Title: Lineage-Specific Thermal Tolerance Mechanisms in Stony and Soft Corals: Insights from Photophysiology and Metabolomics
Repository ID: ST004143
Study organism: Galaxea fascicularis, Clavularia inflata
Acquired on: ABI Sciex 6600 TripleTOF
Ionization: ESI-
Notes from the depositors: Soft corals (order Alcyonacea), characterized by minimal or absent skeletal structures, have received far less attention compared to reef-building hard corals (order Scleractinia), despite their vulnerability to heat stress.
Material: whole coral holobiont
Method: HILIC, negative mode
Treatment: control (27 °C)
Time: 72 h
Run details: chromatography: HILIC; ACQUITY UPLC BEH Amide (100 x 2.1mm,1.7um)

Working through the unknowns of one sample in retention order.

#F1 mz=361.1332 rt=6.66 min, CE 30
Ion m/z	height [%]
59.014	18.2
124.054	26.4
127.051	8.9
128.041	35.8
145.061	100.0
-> By mass alone: 59.014 C2H3O2-. Candidate ion formulas, none certain: C17H21N4O3S- (score 0.44, explains 100%).

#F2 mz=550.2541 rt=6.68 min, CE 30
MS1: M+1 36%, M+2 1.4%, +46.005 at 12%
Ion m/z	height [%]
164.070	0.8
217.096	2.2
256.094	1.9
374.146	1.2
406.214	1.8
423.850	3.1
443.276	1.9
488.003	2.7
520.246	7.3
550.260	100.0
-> Precursor loses CH2O to 520.246.

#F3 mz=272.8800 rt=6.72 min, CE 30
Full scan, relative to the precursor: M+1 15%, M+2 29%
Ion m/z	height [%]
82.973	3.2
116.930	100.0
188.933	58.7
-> Likely inorganic or metal-containing ion. A better scan would help confirm this. Confidence 0.78.

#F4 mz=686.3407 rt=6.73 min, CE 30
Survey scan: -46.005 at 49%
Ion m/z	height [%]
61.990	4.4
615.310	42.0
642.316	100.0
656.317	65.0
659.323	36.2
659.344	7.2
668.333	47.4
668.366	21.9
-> Precursor loses H2O to 668.333. Candidate ion formulas, none certain: C41H49FNO7- (score 0.67, explains 90%); C39H48N3O8- (score 0.13, explains 84%). Assuming C41H49FNO7-: peaks explained: 668.333 C41H47FNO6-, 659.344 C40H48FO7-, 642.316 C39H45FNO6-.

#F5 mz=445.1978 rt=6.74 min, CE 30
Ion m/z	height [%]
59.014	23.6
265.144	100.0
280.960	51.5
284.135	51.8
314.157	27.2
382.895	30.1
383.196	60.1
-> By mass alone: 59.014 C2H3O2-. Candidate ion formulas, none certain: C23H29N2O7- (score 0.09, explains 73%). The spectrum may be mixed.

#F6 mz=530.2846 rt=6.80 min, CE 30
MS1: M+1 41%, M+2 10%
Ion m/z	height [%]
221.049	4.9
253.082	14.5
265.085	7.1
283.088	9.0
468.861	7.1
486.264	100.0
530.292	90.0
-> Candidate ion formulas, none certain: C26H45NO8P- (score 0.39, explains 90%).

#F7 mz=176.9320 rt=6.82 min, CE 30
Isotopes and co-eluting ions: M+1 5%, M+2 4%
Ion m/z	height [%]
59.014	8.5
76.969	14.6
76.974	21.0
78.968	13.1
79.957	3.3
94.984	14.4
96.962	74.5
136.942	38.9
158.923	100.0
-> Likely inorganic or metal-containing ion. Confidence 0.80.

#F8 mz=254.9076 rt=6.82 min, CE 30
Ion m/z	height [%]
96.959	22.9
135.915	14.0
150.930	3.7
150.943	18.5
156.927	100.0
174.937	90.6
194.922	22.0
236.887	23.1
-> Likely inorganic or metal-containing ion. Confidence 0.80. The spectrum may be mixed.

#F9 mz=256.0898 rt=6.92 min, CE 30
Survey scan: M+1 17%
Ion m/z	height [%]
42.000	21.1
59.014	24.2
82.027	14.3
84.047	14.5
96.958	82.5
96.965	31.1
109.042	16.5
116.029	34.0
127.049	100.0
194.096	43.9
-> Precursor loses C5H7NO3 to 127.049. By mass alone: 84.047 C4H6NO-, 59.014 C2H3O2-.

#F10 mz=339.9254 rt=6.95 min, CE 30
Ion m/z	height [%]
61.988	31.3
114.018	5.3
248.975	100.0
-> Best ion formula, uncertain: C9H4Cl2NO9-. Much of the strong signal is not assigned to this ion. The spectrum may be mixed.

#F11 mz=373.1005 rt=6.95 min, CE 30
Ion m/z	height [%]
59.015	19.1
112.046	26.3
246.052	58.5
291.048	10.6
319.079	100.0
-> By mass alone: 59.015 C2H3O2-. Candidate ion formulas, none certain: C16H22O8P- (score 0.09, explains 100%).

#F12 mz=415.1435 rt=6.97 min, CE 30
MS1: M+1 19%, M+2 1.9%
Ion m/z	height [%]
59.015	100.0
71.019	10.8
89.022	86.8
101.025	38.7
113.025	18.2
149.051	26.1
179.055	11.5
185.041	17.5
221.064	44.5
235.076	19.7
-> Best ion formula, uncertain: C15H27O13-. Confidence 0.60.
Peak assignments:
  59.015 C2H3O2-
  101.025 C4H5O3-
  113.025 C5H5O3-
  179.055 C6H11O6-
  221.064 C8H13O7-

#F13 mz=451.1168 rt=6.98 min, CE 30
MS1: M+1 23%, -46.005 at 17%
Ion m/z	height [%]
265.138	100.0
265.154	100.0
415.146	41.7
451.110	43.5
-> Best ion formula, uncertain: C15H28ClO13-. Another ion of the same compound would help confirm this. Confidence 0.58.
Peak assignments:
  415.146 C15H27O13- (HCl lost)

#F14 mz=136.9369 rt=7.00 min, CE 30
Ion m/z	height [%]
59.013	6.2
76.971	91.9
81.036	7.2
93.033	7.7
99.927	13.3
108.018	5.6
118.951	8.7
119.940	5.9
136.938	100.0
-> Likely formula C2H2O3S2 ([M-H]-, ion C2HO3S2-). A better scan would help confirm this. Confidence 0.80.
Possible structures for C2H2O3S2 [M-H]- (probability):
  sulfanylcarbonyloxymethanethioic S-acid, O=C(S)OC(=O)S (0.29)
  sulfinyl(sulfinylmethoxy)methane, O=S=COC=S=O (0.04)
  other (0.67)
Peak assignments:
  76.971 CHO2S- (COS lost)
  136.938 C2HO3S2- precursor

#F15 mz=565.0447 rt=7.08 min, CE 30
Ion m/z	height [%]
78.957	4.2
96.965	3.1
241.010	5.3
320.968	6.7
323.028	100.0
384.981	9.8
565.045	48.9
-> Tentatively Uridine diphosphate glucose, O=c1nc(O)ccn1C1OC(COP(=O)(O)OP(=O)(O)OC2OC(CO)C(O)C(O)C2O)C(O)C1O or a related isomer (C15H24N2O17P2, [M-H]-). Confidence 0.59.
Possible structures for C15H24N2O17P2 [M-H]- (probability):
  Uridine diphosphate glucose, O=c1nc(O)ccn1C1OC(COP(=O)(O)OP(=O)(O)OC2OC(CO)C(O)C(O)C2O)C(O)C1O (0.59)
  O=c1ccn(C2OC(COP(=O)(O)OP(=O)(O)OC3OC(C(O)CO)C(O)C3O)C(O)C2O)c(=O)[nH]1 (0.06)
  COP(=O)(OC1OC(n2ccc(=O)[nH]c2=O)C(O)C1O)OP(=O)(O)OC1OC(CO)C(O)C(O)C1O (0.06)
  O=CC(O)C(O)C(O)C(CO)OP(=O)(OCC1OC(n2ccc(=O)[nH]c2=O)C(O)C1O)OP(=O)(O)O (0.05)
  O=c1ccn(C2OC(COP(=O)(O)OP(=O)(O)OCC3(O)OC(CO)C(O)C3O)C(O)C2O)c(=O)[nH]1 (0.04)
  other (0.20)

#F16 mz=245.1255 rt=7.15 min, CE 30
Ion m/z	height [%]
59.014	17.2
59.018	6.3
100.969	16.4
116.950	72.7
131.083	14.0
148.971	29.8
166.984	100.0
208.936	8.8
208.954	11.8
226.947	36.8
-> By mass alone: 59.014 C2H3O2-.

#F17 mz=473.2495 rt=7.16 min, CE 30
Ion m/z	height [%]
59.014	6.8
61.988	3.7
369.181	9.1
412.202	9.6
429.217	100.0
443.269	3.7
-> By mass alone: 59.014 C2H3O2-. Candidate ion formulas, none certain: C22H37N2O9- (score 0.22, explains 76%).

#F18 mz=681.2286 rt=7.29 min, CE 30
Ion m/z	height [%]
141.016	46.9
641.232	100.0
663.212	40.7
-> Likely formula C26H40N6O14 ([M+Na-2H]-, ion C26H38N6NaO14-). Another ion of the same compound would help confirm this. Confidence 0.71.

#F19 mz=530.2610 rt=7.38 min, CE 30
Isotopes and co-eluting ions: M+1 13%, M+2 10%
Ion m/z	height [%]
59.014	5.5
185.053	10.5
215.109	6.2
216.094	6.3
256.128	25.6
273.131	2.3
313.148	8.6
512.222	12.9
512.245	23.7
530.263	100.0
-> By mass alone: 59.014 C2H3O2-. Candidate ion formulas, none certain: C25H40NO11- (score 0.27, explains 96%).

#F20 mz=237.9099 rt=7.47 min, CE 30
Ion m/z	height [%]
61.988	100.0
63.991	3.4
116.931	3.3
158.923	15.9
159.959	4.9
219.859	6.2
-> Likely inorganic or metal-containing ion. A better scan would help confirm this. Confidence 0.74. The spectrum may be mixed.

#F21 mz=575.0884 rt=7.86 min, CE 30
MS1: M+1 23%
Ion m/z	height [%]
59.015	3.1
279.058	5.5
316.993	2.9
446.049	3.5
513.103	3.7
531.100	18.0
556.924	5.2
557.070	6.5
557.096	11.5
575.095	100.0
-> Precursor loses CO2 to 531.100, C5H7NO3 to 446.049. By mass alone: 59.015 C2H3O2-.

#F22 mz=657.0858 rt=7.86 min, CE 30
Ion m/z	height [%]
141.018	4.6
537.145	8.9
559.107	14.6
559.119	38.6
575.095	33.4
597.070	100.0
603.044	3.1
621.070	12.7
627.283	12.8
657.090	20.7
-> Precursor loses 2 H2O to 621.070, C2H4O2 to 597.070, H3PO4 to 559.107.

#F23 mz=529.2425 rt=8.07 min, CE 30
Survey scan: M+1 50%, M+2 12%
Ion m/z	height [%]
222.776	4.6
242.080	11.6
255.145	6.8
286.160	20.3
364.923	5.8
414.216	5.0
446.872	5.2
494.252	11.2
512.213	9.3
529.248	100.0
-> Precursor loses NH3 to 512.213.

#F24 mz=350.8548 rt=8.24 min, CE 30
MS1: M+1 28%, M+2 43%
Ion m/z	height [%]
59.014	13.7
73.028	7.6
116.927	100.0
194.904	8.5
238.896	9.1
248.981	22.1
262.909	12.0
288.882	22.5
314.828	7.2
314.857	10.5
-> Likely inorganic or metal-containing ion. A better scan would help confirm this. Confidence 0.78.

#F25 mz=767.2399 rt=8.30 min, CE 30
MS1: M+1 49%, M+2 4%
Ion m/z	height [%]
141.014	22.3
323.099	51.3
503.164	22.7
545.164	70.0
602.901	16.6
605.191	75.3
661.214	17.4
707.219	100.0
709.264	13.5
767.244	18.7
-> Precursor loses C2H4O2 to 707.219, C6H10O5 to 605.191.

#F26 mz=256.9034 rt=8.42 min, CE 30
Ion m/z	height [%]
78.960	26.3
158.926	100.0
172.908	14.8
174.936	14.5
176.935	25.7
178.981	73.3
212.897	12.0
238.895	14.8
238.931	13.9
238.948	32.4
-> Precursor loses H2O to 238.895, H3PO4 to 158.926.

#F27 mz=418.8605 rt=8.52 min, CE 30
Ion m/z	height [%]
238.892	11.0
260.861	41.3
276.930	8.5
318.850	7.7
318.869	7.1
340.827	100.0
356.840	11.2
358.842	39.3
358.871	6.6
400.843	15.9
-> Precursor loses C2H4O2 to 358.842. The spectrum may be mixed.

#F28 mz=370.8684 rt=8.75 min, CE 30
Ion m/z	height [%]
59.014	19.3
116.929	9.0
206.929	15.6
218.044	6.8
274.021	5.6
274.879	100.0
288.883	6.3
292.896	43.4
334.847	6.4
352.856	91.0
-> Precursor loses H2O to 352.856. By mass alone: 59.014 C2H3O2-. The spectrum may be mixed.

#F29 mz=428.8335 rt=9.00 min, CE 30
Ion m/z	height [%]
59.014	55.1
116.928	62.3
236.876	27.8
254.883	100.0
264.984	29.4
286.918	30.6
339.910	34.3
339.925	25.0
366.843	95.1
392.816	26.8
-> By mass alone: 59.014 C2H3O2-. The spectrum may be mixed.

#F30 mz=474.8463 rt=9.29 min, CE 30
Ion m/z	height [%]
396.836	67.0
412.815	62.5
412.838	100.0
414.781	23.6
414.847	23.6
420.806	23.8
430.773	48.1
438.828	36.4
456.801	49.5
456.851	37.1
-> Precursor loses 2 H2O to 438.828.

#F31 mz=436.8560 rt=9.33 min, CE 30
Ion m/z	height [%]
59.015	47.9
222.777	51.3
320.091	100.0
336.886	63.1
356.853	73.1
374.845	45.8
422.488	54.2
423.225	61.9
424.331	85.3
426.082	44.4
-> By mass alone: 59.015 C2H3O2-. The spectrum may be mixed.

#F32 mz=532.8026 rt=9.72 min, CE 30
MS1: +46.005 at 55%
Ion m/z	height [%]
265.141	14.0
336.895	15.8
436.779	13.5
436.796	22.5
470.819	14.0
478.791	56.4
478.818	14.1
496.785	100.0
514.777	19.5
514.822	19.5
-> Precursor loses 2 H2O to 496.785.

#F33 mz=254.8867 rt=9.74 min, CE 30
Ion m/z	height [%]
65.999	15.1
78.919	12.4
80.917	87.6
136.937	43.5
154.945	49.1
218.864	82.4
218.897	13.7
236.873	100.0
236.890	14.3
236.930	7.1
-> Likely inorganic or metal-containing ion. A better scan would help confirm this. Confidence 0.72. The spectrum may be mixed.

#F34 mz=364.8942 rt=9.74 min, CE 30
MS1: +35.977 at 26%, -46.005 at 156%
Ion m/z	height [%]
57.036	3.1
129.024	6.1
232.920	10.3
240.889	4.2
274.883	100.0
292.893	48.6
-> Likely inorganic or metal-containing ion. Confidence 0.80.
